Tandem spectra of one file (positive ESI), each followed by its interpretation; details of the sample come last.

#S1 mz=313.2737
DOMINANT [50-100%]: 313.2734 [precursor]
MAJOR [20-50%]: 57.0706 [C4H9+]
MINOR [5-20%]: 57.0343 [C3H5O+] 71.0861 [C5H11+] 81.0705 [C6H9+] 85.1017 [C6H13+] 95.0859 [C7H11+] 225.0537 268.2632 303.3415
Result: Composition C19H37O3+; not identified further. Eluted at 16.2 min.

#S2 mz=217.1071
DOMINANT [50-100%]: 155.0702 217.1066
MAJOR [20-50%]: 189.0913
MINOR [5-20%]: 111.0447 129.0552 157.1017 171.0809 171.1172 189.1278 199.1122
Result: Ion formula probably C10H17O5+. This scan alone may not settle the call. Eluted at 16.7 min.

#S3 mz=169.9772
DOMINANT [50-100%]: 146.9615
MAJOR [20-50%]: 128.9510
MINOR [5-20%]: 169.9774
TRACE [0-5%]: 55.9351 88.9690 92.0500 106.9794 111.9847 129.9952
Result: Likely inorganic or metal-containing ion. Eluted at 16.8 min.

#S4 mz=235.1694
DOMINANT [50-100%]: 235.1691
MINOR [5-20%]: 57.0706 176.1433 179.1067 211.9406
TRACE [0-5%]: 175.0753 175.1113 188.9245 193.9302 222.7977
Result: [M+H]+ of C15H22O2; best candidate, uncertain: Petasol, C=C(C)C1CC2(C)C(=CC1=O)CCC(O)C2C. Eluted at 16.1 min.

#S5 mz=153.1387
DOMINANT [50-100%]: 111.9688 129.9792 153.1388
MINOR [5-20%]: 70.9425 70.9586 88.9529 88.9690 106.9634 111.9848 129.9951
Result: Likely inorganic or metal-containing ion. Eluted at 16.3 min.

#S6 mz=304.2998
DOMINANT [50-100%]: 304.3000 [precursor]
MINOR [5-20%]: 91.0548 [C7H7+] 212.2373 [C14H30N+]
TRACE [0-5%]: 58.0659 [C3H8N+] 136.1698 169.8303 182.1177 183.9312 258.0933 297.7120
Result: [M]+ of C21H38N; probably Benzododecinium, CCCCCCCCCCCC[N+](C)(C)Cc1ccccc1 or a near isomer. Eluted at 15.9 min.
Candidates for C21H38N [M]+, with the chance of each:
  Benzododecinium, CCCCCCCCCCCC[N+](C)(C)Cc1ccccc1: 0.79
  something else: 0.21

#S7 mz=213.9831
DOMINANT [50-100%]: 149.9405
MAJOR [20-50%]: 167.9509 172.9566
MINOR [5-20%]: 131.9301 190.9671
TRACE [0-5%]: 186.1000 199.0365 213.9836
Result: Likely inorganic or metal-containing ion. Eluted at 16.2 min.

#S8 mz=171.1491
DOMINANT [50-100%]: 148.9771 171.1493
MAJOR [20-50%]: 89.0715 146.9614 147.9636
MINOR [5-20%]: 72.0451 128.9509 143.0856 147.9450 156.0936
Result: Ion formula probably C9H19N2O+. Eluted at 16.6 min.

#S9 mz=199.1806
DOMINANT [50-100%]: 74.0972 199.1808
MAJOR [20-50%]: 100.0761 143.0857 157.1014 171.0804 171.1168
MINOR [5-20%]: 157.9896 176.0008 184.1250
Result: Ion C11H23N2O+, likely [M+H]+ of C11H22N2O; structure open. Eluted at 16.5 min.

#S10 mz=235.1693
DOMINANT [50-100%]: 235.1693 [precursor]
MINOR [5-20%]: 179.1066 [C11H15O2+] 211.9404
TRACE [0-5%]: 57.0707 [C4H9+] 161.0964 [C11H13O+] 175.0751 175.1117 [C12H15O+] 176.1428 193.9300 217.0862
Result: Ion C15H23O2+, likely [M+H]+ of C15H22O2; structure open. Eluted at 16.7 min.
Candidates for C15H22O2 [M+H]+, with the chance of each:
  3,5-Ditert-butyl-4-hydroxybenzaldehyde, CC(C)(C)c1cc(C=O)cc(C(C)(C)C)c1O: 0.11
  Petasol, C=C(C)C1CC2(C)C(=CC1=O)CCC(O)C2C: 0.07
  something else: 0.82

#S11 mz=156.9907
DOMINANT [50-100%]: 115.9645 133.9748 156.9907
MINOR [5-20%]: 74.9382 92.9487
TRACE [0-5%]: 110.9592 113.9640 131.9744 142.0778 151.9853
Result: Likely inorganic or metal-containing ion. Eluted at 16.2 min.

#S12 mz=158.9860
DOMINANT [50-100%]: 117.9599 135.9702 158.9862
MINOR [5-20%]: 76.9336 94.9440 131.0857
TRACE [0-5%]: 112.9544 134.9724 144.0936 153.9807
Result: Likely inorganic or metal-containing ion. Eluted at 16.1 min.

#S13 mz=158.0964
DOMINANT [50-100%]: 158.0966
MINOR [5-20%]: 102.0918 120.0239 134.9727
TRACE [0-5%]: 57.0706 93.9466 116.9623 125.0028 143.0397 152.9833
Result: Fragments with one fitting formula: 57.0706 C4H9+. Eluted at 16.4 min.

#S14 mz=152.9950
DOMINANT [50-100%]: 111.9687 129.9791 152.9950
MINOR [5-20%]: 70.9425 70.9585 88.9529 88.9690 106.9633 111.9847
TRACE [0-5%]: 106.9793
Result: Likely inorganic or metal-containing ion. Eluted at 16.2 min.

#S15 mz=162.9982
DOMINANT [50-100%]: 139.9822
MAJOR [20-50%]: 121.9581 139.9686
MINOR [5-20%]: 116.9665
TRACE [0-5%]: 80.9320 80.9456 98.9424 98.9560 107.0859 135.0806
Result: Likely inorganic or metal-containing ion. This scan alone may not settle the call. Eluted at 16.2 min.

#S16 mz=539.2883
DOMINANT [50-100%]: 239.2369 [C16H31O+] 313.2735 539.2901 [precursor]
MAJOR [20-50%]: 71.0862 [C5H11+] 73.0291 [C3H5O2+] 95.0860 [C7H11+] 109.0287 [C6H5O2+] 127.0391 [C6H7O3+] 191.0008 [C6H7O5S+] 303.3424
Result: Ion formula probably C25H47O10S+. Eluted at 15.9 min.

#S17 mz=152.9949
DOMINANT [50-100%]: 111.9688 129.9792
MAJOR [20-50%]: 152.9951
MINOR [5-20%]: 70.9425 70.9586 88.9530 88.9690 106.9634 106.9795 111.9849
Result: Likely inorganic or metal-containing ion. Eluted at 16.8 min.

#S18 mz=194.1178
DOMINANT [50-100%]: 194.1178 [precursor]
MINOR [5-20%]: 135.0442 [C8H7O2+]
TRACE [0-5%]: 58.0659 [C3H8N+] 129.9792 136.1121 [C9H14N+] 171.0140 176.0709
Result: Tentatively (4-carboxyphenyl)methyl-trimethylazanium, C[N+](C)(C)Cc1ccc(C(=O)O)cc1 or a related isomer (C11H16NO2, [M]+). Eluted at 16.3 min.
Candidates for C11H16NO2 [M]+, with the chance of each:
  (4-carboxyphenyl)methyl-trimethylazanium, C[N+](C)(C)Cc1ccc(C(=O)O)cc1: 0.37
  (3-carboxyphenyl)methyl-trimethylazanium, C[N+](C)(C)Cc1cccc(C(=O)O)c1: 0.06
  something else: 0.57

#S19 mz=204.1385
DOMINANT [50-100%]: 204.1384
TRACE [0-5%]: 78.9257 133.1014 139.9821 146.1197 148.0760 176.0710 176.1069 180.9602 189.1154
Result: Neutral losses: C2H4 to 176.1069, C4H8 to 148.0760. Fragments with one fitting formula: 133.1014 C10H13+. Eluted at 16.3 min.

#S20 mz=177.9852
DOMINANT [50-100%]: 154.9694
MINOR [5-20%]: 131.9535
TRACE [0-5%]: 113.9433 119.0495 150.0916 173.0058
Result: Likely inorganic or metal-containing ion. Eluted at 16.7 min.

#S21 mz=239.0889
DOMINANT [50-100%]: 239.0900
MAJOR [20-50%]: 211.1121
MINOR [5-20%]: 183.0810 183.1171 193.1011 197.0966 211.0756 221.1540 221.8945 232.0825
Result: Ion formula probably C10H16NaO5+. This ion alone may not settle the call. Eluted at 16.7 min.

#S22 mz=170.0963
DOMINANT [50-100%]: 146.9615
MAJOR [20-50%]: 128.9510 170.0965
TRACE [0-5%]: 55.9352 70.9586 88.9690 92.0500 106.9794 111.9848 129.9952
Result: Ion formula probably C12H12N+. Much of the strong signal is not assigned to this ion. Eluted at 16.9 min.

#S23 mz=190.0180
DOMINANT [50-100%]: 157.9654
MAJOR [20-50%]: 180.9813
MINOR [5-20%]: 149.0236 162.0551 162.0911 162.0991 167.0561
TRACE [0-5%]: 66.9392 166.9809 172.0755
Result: Likely inorganic or metal-containing ion. Eluted at 16.4 min.

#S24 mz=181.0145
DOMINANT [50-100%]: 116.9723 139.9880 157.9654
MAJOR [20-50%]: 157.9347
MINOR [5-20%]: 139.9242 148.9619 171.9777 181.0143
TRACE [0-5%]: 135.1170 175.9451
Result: Likely inorganic or metal-containing ion. Eluted at 16.4 min.

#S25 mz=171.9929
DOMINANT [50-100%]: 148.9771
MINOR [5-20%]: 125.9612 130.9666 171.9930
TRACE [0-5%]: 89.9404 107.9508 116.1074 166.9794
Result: Likely inorganic or metal-containing ion. Eluted at 16.7 min.

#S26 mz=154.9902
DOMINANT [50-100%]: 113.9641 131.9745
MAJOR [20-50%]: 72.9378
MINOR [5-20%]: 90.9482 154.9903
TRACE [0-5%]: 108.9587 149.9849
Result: Likely inorganic or metal-containing ion. Eluted at 16.6 min.

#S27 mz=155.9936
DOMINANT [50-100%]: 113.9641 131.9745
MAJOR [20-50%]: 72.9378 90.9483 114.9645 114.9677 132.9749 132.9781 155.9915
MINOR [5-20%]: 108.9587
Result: Likely inorganic or metal-containing ion. Eluted at 16.5 min.

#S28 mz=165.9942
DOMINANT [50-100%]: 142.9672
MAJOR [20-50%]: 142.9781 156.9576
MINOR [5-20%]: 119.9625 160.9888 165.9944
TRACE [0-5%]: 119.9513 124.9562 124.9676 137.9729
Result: Likely inorganic or metal-containing ion. Eluted at 16.4 min.

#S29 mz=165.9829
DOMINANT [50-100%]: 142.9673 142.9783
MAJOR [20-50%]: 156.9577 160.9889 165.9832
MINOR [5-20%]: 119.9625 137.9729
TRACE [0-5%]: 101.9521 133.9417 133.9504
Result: Likely inorganic or metal-containing ion. Eluted at 16.6 min.

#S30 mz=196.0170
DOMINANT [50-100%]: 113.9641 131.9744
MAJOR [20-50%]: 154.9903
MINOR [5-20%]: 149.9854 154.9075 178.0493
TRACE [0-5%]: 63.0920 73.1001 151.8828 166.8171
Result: Likely inorganic or metal-containing ion. Eluted at 16.4 min.

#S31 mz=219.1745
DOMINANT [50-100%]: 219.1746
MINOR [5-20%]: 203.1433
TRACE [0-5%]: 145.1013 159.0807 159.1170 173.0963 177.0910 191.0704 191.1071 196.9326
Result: Composition C15H23O+; not identified further. Eluted at 16.3 min.

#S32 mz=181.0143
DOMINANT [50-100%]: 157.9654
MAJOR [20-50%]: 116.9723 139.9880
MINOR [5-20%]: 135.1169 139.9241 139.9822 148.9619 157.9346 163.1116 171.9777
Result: Likely inorganic or metal-containing ion. Eluted at 16.7 min.

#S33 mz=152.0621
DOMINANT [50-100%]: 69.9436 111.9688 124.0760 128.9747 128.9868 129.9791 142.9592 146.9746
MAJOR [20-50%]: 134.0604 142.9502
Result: Not annotated. Eluted at 16.5 min.

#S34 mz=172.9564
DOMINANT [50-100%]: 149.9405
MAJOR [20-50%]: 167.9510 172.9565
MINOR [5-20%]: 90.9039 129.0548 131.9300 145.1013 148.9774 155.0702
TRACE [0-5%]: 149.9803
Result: Likely inorganic or metal-containing ion. Eluted at 16.7 min.

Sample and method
Listed for the study as a whole: Synechococcus, environmental samples
Mass spectrometer: Orbitrap QExactive HF
Preparation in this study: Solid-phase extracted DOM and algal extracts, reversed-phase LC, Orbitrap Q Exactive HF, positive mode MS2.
Run details: material: marine DOM
Title: DOM Interlab-LCMS 2021 - lab15
